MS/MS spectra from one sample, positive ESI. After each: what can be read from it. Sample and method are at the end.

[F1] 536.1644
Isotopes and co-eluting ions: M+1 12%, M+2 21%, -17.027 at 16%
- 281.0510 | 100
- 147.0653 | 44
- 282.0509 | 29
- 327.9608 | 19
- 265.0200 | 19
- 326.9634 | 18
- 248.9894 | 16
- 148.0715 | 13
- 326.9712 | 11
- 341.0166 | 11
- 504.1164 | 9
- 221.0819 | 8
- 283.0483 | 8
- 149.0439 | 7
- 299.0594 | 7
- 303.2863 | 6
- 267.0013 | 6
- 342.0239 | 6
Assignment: Likely siloxane background ion. Confidence 0.95. Retention 0.8 min. CE 15.

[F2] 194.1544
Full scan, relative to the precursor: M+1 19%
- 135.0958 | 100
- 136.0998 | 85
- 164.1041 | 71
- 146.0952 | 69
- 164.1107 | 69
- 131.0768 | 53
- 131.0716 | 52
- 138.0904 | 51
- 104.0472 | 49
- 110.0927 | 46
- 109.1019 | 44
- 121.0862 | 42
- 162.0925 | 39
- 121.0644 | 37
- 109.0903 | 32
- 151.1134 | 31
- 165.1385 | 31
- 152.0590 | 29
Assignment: Tentative composition C12H20NO+. A better scan would help confirm this. Some main peaks are unassigned, so the spectrum may be mixed. Retention 0.8 min. CE 15.

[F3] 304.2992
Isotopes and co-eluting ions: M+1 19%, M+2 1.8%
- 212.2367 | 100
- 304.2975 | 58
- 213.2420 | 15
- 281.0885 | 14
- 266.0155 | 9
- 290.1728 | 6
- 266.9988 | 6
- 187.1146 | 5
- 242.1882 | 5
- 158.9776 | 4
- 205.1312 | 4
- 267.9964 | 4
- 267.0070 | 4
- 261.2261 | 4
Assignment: Formula candidates: C21H38N+ 0.09. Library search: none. Retention 0.9 min. CE 15.

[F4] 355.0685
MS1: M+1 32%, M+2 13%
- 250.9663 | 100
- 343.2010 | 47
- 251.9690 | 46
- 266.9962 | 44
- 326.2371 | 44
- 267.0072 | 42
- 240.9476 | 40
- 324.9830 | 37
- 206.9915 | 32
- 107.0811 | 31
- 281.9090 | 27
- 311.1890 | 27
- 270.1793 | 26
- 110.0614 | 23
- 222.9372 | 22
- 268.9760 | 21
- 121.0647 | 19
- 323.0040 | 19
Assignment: Low-mass fragments fit 110.0614 C6H8NO+, 107.0811 C3H11N2O2+. Formula: undetermined. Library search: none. Retention 0.9 min. CE 15.

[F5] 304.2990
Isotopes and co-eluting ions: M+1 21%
- 304.2983 | 100 = precursor
- 212.2369 | 50 = C14H30N+
- 189.1425 | 6
- 266.9963 | 5
- 263.1801 | 5
- 213.2398 | 5
- 259.1854 | 4
- 126.0883 | 4
- 226.9074 | 4
- 262.8244 | 4
- 142.1586 | 4 = C9H20N+
- 212.0668 | 4
- 261.1399 | 4
- 205.1729 | 4
- 178.9630 | 3
- 186.9650 | 3
- 153.0058 | 3
- 212.7695 | 3
Assignment: Tentatively Benzododecinium, CCCCCCCCCCCC[N+](C)(C)Cc1ccccc1 or a related isomer (C21H38N, [M]+). Class: Benzene and substituted derivatives. Confidence 0.58. Retention 1.1 min. CE 15.
Structure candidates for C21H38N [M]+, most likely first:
Benzododecinium, CCCCCCCCCCCC[N+](C)(C)Cc1ccccc1 (0.58)
not listed (0.42)

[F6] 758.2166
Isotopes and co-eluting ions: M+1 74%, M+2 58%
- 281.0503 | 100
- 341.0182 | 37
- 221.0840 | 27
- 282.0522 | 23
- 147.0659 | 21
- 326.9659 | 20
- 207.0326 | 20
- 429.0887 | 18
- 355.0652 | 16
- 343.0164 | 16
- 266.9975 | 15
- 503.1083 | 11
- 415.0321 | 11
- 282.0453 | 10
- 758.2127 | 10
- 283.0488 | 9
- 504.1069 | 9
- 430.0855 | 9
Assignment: Likely siloxane background ion. Confidence 0.95. Retention 1.2 min. CE 15.

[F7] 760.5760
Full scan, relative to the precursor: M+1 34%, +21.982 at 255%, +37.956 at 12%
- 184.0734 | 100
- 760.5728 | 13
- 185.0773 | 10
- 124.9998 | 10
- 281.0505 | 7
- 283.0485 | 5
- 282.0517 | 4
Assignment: Likely the lipid PC 34:2 (C42H80NO8P, [M+H]+). The selected precursor is its M+2 isotope peak. Confidence 0.78. Retention 2.1 min. CE 15.

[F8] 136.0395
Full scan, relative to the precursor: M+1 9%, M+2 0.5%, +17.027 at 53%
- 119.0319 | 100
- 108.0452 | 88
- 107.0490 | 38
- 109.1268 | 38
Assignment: Tentative composition C7H6NO2+. This ion alone may not settle the call. Retention 2.1 min. CE 15.

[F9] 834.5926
- 184.0733 | 100 = C5H15NO4P+
- 834.6009 | 12 = precursor
- 356.0655 | 11
- 355.0693 | 10
- 834.5801 | 10
- 185.0763 | 9
- 281.0526 | 8
- 221.0825 | 6 = C12H13O4+
- 124.9999 | 6 = C2H6O4P+
- 266.9977 | 5
- 357.0688 | 5
Assignment: A weak lead: PC 40:6, C48H84NO8P, [M+H]+. Confidence 0.58. The spectrum may be mixed. Retention 2.1 min. CE 15.

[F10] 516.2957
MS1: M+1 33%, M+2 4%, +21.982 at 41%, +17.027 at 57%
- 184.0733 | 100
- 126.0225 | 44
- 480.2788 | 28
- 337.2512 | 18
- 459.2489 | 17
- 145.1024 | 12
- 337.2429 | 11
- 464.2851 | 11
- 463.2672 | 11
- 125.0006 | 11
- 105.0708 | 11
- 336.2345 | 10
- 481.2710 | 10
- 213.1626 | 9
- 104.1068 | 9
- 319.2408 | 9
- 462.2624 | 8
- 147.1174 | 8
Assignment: Mass differences fit 2 H2O to 480.2788, C6H12O6 to 336.2345. Low-mass fragments fit 147.1174 C11H15+, 145.1024 C11H13+, 105.0708 C8H9+, 104.1068 C5H14NO+. Formula: undetermined. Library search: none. Retention 2.2 min. CE 15.

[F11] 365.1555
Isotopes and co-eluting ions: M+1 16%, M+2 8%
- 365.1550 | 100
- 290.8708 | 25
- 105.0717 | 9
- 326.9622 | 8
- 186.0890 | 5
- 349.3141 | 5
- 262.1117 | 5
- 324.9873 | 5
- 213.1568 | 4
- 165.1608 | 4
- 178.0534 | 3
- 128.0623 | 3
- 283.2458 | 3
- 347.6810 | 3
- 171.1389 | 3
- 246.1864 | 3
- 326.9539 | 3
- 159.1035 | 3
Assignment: Low-mass fragments fit 171.1389 C10H19O2+. Formula: undetermined. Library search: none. Retention 2.2 min. CE 15.

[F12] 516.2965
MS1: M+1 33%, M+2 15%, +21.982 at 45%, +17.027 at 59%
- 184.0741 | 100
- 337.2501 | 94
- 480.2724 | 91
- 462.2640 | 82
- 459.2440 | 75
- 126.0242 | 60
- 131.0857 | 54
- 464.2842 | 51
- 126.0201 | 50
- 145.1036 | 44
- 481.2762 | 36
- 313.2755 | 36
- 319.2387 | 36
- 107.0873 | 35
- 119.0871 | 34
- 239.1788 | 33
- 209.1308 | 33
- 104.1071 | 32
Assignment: Low-mass fragments fit 131.0857 C10H11+, 104.1071 C5H14NO+. Often a marker: 104.1071 (choline); isomers are possible. Formula: undetermined. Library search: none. Retention 2.4 min. CE 15.

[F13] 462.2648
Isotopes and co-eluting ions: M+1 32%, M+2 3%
- 462.2634 | 100 = precursor
- 126.0229 | 99 = C2H8NO3S+
- 337.2513 | 64 = C24H33O+
- 209.1310 | 41
- 319.2412 | 41 = C24H31+
- 199.1480 | 40 = C15H19+
- 159.1177 | 34 = C12H15+
- 157.1006 | 33 = C12H13+
- 145.1013 | 33 = C11H13+
- 185.1316 | 30 = C14H17+
- 105.0704 | 26 = C8H9+
- 183.1166 | 24 = C14H15+
- 133.1020 | 24 = C10H13+
- 119.0860 | 23 = C9H11+
- 107.0865 | 22 = C8H11+
- 201.1618 | 22
- 208.0630 | 20 = C7H14NO4S+
- 131.0853 | 19 = C10H11+
Assignment: Tentative composition C26H40NO4S+. Confidence 0.64. Retention 2.6 min. CE 15.

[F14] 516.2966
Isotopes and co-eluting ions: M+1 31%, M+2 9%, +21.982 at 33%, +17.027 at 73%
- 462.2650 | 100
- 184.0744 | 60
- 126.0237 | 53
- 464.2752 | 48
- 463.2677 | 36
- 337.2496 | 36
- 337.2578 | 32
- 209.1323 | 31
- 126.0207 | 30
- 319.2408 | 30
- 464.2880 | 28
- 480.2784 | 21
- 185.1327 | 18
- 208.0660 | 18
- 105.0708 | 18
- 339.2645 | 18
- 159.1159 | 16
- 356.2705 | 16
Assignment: Mass differences fit 2 H2O to 480.2784, 3 H2O to 462.2650. Low-mass fragments fit 105.0708 C8H9+. Formula: undetermined. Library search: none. Retention 2.7 min. CE 15.

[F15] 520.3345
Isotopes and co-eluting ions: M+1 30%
- 184.0739 | 100 = C5H15NO4P+
- 125.0005 | 13 = C2H6O4P+
Assignment: A weak lead: LPC 18:2, C26H50NO7P, [M+H]+. Confidence 0.63. Retention 2.7 min. CE 15.

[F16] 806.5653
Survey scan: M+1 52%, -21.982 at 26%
- 184.0736 | 100 = C5H15NO4P+
- 806.5639 | 23 = precursor
- 185.0767 | 6
- 124.9996 | 5 = C2H6O4P+
Assignment: Likely the lipid PC 38:6 (C46H80NO8P, [M+H]+). Confidence 0.89. Retention 2.7 min. CE 15.

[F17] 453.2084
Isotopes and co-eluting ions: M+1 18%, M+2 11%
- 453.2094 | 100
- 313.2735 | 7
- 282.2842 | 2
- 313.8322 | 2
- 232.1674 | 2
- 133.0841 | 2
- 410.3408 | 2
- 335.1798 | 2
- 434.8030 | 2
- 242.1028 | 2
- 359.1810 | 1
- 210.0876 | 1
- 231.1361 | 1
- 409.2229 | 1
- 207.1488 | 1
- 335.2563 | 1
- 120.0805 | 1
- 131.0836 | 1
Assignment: Mass differences fit CO2 to 409.2229. Low-mass fragments fit 120.0805 C8H10N+. Often a marker: 120.0805 (phenylalanine immonium); isomers are possible. Formula: undetermined. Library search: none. Retention 2.8 min. CE 15.

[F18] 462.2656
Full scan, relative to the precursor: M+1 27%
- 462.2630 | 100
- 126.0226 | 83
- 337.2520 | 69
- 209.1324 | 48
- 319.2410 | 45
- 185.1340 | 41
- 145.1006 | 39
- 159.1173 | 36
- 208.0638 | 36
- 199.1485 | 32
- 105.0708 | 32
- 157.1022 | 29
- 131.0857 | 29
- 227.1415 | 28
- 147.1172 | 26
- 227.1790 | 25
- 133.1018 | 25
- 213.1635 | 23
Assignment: Formula candidates: C26H40NO4S+ 0.60. If C26H40NO4S+: peaks explained: 337.2520 C24H33O+, 319.2410 C24H31+, 227.1790 C17H23+, 213.1635 C16H21+, 209.1324 C16H17+, 208.0638 C7H14NO4S+, 199.1485 C15H19+, 185.1340 C14H17+, 159.1173 C12H15+, 157.1022 C12H13+, 147.1172 C11H15+, 145.1006 C11H13+, 133.1018 C10H13+, 131.0857 C10H11+, 126.0226 C2H8NO3S+, 105.0708 C8H9+. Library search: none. Retention 2.8 min. CE 15.

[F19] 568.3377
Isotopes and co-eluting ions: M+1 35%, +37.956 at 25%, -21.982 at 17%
- 184.0738 | 100 = C5H15NO4P+
- 125.0001 | 12 = C2H6O4P+
- 185.0763 | 5
Assignment: A weak lead: LPC 22:6, C30H50NO7P, [M+H]+. Confidence 0.66. Retention 2.9 min. CE 15.

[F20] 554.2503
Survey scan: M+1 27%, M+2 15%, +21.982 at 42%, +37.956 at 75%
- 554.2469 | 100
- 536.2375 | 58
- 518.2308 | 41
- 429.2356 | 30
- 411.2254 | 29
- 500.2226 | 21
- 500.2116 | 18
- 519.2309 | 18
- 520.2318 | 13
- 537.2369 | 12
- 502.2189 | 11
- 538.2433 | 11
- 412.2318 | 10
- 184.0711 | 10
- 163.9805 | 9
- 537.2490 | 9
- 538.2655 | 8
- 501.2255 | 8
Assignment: Mass differences fit 2 H2O to 518.2308, 3 H2O to 500.2226. Formula: undetermined. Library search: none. Retention 3.0 min. CE 15.

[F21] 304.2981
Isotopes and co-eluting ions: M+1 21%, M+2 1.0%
- 212.2364 | 100 = C14H30N+
- 304.2982 | 51 = precursor
- 262.1750 | 18
- 213.2396 | 9
- 221.0125 | 8
- 184.0744 | 7
- 288.2623 | 6
- 248.1300 | 6
- 167.0831 | 6
- 176.1289 | 5
- 187.9466 | 5
- 205.0177 | 5
- 159.0820 | 5
- 120.0787 | 5
- 118.9234 | 4
- 156.0360 | 4
- 210.1359 | 4
- 269.1968 | 4
Assignment: Tentatively Benzododecinium, CCCCCCCCCCCC[N+](C)(C)Cc1ccccc1 or a related isomer (C21H38N, [M]+). Class: Benzene and substituted derivatives. Confidence 0.58. Retention 3.0 min. CE 15.
Structure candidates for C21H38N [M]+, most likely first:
Benzododecinium, CCCCCCCCCCCC[N+](C)(C)Cc1ccccc1 (0.58)
not listed (0.42)

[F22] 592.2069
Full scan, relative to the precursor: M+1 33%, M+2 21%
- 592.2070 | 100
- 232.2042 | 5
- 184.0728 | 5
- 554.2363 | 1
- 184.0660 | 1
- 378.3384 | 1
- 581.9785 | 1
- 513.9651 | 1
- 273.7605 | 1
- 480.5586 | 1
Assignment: Formula candidates: C32H35NO8P+ 0.16. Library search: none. Retention 3.0 min. CE 15.

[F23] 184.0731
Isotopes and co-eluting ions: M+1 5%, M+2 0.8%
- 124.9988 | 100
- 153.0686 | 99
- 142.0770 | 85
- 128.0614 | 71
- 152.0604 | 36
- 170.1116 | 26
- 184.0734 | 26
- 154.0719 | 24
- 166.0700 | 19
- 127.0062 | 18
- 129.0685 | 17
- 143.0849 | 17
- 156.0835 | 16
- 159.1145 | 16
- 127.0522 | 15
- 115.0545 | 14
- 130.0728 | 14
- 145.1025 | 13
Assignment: Tentative composition C5H15NO4P+. A better scan would help confirm this. Some main peaks are unassigned, so the spectrum may be mixed. Retention 3.0 min. CE 15.

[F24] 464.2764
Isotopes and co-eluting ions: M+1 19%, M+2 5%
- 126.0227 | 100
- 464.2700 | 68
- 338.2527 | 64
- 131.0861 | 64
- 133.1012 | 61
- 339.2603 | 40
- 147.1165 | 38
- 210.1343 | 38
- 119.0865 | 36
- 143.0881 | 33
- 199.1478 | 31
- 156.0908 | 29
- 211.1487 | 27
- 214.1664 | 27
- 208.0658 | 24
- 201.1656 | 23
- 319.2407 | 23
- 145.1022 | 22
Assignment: Low-mass fragments fit 147.1165 C11H15+, 145.1022 C11H13+, 133.1012 C10H13+, 131.0861 C10H11+, 119.0865 C9H11+. Formula: undetermined. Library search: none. Retention 3.2 min. CE 15.

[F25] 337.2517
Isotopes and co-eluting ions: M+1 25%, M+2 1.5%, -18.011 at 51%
- 337.2513 | 100 = precursor
- 209.1313 | 33
- 183.1179 | 19 = C14H15+
- 211.1476 | 18 = C16H19+
- 263.1780 | 17 = C20H23+
- 181.1020 | 14 = C14H13+
- 179.0848 | 14 = C14H11+
- 184.1216 | 13
- 195.1152 | 13
- 169.1026 | 13 = C13H13+
- 143.0848 | 13 = C11H11+
- 155.0843 | 12
- 227.1430 | 11 = C16H19O+
- 156.0940 | 10 = C12H12+•
- 121.1013 | 9 = C9H13+
- 237.1652 | 9 = C18H21+
- 194.1065 | 9
- 319.2451 | 9
Assignment: Tentative composition C24H33O+. Confidence 0.59. Retention 3.2 min. CE 15.

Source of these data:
Instrument: Waters SYNAPT G2-S
